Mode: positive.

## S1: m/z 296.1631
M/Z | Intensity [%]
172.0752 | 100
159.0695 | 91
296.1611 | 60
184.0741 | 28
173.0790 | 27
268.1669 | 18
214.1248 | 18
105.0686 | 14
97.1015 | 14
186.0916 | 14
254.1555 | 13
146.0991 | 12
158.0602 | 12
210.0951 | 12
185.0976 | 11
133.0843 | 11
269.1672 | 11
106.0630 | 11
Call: Precursor loses CO to 268.1669. Fragments with one fitting formula: 97.1015 C7H13+. Formula: undetermined. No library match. It comes off at 5.5 min.

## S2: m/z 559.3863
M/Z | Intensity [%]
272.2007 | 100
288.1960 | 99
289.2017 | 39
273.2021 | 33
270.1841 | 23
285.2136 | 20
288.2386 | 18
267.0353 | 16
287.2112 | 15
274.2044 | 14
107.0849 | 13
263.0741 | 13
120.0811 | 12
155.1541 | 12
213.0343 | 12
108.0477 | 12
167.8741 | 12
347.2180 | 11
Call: Fragments with one fitting formula: 155.1541 C9H19N2+, 120.0811 C8H10N+. Formula: undetermined. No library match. It comes off at 6.3 min.

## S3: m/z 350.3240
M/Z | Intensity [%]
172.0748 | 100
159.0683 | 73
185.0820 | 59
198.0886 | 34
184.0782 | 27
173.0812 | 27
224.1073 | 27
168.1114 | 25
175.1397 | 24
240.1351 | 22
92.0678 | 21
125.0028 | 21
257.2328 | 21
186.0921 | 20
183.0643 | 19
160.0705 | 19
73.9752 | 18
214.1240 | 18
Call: Formula: undetermined. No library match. It comes off at 8.0 min.

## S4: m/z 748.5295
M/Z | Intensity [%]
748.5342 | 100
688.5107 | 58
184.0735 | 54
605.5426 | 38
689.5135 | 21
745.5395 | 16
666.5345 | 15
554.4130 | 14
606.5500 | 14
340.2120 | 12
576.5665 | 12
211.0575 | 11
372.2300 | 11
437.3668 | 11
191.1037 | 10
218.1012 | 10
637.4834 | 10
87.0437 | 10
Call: Best ion formula, uncertain: C43H75NO7P+. It comes off at 10.9 min.

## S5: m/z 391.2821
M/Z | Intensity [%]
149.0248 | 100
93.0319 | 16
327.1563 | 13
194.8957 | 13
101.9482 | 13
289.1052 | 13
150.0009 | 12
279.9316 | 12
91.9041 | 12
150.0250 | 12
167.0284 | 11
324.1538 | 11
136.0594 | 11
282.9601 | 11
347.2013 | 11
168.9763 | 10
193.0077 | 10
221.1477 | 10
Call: Best ion formula, uncertain: C24H39O4+. A better scan would help confirm this. Much of the strong signal is not assigned to this ion. It comes off at 14.0 min.

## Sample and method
Organism listed for the study: Homo sapiens
Mass spectrometer: maXis
Preparation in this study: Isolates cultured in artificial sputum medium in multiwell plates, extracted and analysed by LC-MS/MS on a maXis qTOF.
Medium: artificial sputum medium
Material: culture
Title: CF Strains ASM Media
